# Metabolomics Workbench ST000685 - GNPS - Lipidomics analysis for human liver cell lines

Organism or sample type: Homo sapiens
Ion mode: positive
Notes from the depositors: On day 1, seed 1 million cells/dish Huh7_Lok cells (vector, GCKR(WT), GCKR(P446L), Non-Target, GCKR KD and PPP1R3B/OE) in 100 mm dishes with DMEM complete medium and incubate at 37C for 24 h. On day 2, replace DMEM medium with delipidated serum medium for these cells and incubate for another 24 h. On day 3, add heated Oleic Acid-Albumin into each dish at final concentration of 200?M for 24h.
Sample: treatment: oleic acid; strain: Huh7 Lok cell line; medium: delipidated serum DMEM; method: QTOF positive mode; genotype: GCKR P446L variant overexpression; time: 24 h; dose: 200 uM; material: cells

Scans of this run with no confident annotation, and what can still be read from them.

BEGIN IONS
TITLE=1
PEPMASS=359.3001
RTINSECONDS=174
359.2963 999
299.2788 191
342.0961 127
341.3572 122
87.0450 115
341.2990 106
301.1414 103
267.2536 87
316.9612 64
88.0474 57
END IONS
Neutral losses: C2H4O2 to 299.2788. Low-mass fragments fit 87.0450 C4H7O2+. Formula: undetermined. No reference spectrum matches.

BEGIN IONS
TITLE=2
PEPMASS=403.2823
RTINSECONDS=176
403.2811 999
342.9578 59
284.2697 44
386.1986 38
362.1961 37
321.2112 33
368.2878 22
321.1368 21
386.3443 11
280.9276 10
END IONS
Ion formula probably C23H40NaO4+. Another ion of the same compound would help confirm this.

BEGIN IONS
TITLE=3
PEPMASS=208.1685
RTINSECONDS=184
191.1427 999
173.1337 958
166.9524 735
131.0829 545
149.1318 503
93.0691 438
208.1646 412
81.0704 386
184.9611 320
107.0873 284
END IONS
The ion is C13H22NO+. A better scan would help confirm this.

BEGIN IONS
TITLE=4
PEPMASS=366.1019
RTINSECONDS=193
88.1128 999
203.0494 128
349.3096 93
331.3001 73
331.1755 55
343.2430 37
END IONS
Low-mass fragments fit 88.1128 C5H14N+. Candidate ion formulas, none certain: C19H22Cl2NO2+, score 0.24. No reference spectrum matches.

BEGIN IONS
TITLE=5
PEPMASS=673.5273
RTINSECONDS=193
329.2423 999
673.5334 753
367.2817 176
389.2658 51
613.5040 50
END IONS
Candidate ion formulas, none certain: C37H74N2O6P+, score 0.32; C39H69N4O5+, score 0.09. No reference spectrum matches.

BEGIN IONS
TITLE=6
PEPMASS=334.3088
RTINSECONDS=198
334.3091 999 C22H40NO+ precursor
317.2827 350 C22H37O+
316.2792 102
121.1009 80 C9H13+
252.2344 72
254.2502 61
149.1332 46 C11H17+
95.0850 41 C7H11+
255.2312 36
137.1342 36
END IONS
Ion formula probably C22H40NO+.

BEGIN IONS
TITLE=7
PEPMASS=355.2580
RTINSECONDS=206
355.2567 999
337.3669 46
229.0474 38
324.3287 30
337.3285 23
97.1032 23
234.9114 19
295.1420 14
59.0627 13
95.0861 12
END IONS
Low-mass fragments fit 95.0861 C7H11+. Formula: undetermined. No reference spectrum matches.

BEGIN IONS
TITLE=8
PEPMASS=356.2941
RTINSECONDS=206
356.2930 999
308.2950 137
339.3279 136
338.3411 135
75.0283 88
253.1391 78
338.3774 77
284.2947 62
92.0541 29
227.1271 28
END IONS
Ion formula probably C22H39NNaO+. Another ion of the same compound would help confirm this.

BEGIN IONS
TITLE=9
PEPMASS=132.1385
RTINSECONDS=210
86.0976 999 C5H12N+
132.1390 898 C7H18NO+ precursor
58.0713 157
115.0878 130
114.1274 121 C7H16N+
73.0407 92
114.1072 92
72.0814 91 C4H10N+
62.9301 45
91.0559 41
END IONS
Likely formula C7H17NO ([M+H]+, ion C7H18NO+).

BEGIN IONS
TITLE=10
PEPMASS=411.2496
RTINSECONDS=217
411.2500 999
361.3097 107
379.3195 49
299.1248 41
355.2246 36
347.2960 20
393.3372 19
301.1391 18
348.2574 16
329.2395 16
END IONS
The ion is C24H36NaO4+. Another ion of the same compound would help confirm this.

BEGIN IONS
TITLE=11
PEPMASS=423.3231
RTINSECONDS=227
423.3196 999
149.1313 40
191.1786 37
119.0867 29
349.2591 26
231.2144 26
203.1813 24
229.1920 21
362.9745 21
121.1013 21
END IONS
Low-mass fragments fit 121.1013 C9H13+. Formula: undetermined. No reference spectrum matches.

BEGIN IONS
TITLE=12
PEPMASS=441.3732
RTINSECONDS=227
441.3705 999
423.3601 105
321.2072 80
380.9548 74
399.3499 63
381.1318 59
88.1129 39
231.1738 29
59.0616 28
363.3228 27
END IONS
Ion formula probably C30H49O2+.

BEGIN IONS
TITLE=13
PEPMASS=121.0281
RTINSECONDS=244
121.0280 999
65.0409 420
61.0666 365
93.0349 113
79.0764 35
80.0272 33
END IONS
Likely formula C7H4O2 ([M+H]+, ion C7H5O2+).

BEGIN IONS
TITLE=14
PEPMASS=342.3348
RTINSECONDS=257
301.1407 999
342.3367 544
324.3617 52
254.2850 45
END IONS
Ion formula probably C21H44NO2+.

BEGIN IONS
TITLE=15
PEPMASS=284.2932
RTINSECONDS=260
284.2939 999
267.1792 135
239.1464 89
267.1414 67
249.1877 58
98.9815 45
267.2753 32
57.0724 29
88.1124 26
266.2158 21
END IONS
The ion is C18H38NO+. A better scan would help confirm this.

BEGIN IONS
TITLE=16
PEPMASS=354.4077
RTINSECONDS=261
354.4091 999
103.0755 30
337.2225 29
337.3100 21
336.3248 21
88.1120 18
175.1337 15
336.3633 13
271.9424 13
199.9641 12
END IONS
Ion formula probably C24H52N+. A better scan would help confirm this.

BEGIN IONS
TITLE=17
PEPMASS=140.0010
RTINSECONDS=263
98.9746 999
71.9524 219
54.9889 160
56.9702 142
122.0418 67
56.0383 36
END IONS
Likely inorganic or metal-containing ion.

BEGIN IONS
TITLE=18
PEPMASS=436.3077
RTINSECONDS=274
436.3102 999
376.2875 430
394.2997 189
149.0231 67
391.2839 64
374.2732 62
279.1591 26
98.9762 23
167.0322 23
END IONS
Neutral losses: CH3NO to 391.2839, C2H4O2 to 376.2875. Candidate ion formulas, none certain: C22H46NO5S+, score 0.27. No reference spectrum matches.

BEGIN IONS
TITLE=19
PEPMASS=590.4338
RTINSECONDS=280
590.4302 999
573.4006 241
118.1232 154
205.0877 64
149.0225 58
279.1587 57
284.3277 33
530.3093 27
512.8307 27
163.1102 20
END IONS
Low-mass fragments fit 118.1232 C6H16NO+. Candidate ion formulas, none certain: C35H61NO4P+, score 0.14. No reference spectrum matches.

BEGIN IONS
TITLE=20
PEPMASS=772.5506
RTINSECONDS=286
772.5463 999 C42H79NO9P+ precursor
589.4777 126
713.4719 103 C39H70O9P+
184.0724 68 C5H15NO4P+
754.5389 28 C42H77NO8P+
770.0408 8
284.3315 6 C19H42N+
END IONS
A weak lead: PC 34:3;O, C42H78NO9P, [M+H]+. Another ion of the same compound would help confirm this.

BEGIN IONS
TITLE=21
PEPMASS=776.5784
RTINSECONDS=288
776.5782 999 C42H83NO9P+ precursor
184.0728 183 C5H15NO4P+
758.5702 137 C42H81NO8P+
635.5239 12 C39H71O6+
END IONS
A weak lead: PC 34:1;O, C42H82NO9P, [M+H]+. Another ion of the same compound would help confirm this.

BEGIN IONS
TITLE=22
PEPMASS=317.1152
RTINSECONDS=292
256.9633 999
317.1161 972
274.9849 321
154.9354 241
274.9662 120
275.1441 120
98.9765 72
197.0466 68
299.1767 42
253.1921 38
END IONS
Ion formula probably C19H18NaO3+. Another ion of the same compound would help confirm this. Some main peaks are unassigned, so the spectrum may be mixed.

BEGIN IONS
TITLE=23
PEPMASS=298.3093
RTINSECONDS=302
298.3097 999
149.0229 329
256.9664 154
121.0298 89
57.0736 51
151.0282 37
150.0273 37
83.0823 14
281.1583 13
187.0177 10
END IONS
Ion formula probably C19H40NO+.

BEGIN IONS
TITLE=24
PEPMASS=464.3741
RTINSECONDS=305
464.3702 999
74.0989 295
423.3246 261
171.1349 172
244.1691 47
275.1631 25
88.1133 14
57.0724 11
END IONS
Ion formula probably C28H50NO4+. A better scan would help confirm this.

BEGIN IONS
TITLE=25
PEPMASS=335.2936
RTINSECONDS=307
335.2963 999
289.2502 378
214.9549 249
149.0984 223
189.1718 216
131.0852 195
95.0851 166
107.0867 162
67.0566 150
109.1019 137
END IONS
Likely formula C22H38O2 ([M+H]+, ion C22H39O2+).

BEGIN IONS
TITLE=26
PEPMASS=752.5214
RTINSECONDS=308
752.5236 999 C42H75NO8P+ precursor
184.0727 301 C5H15NO4P+
693.4425 39 C39H66O8P+
569.4507 27
697.5274 21
185.0760 17
734.5597 14
186.0780 11
611.4979 11
498.3481 9
END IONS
Likely the lipid PC 34:5 (C42H74NO8P, [M+H]+).

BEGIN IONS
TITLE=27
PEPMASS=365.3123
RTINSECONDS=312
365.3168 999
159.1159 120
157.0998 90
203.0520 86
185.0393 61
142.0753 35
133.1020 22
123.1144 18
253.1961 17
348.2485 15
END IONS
Low-mass fragments fit 133.1020 C10H13+. Formula: undetermined. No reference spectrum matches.

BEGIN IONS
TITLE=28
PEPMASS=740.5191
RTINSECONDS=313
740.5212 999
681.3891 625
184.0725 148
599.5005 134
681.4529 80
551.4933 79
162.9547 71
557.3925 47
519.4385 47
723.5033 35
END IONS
Ion formula probably C41H75NO8P+.

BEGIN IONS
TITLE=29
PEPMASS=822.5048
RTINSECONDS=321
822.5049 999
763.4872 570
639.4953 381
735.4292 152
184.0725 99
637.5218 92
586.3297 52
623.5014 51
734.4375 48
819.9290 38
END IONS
Ion formula probably C48H69N3NaO7+. Another ion of the same compound would help confirm this.

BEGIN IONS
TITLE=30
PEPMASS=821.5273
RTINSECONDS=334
821.5278 999 C44H79NaO10P+ precursor
483.2464 124
459.2480 98
184.0731 31
339.2900 26 C21H39O3+
762.4758 22
385.2694 20
363.2887 15
593.4579 13
803.5921 13
END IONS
Ion formula probably C44H79NaO10P+.
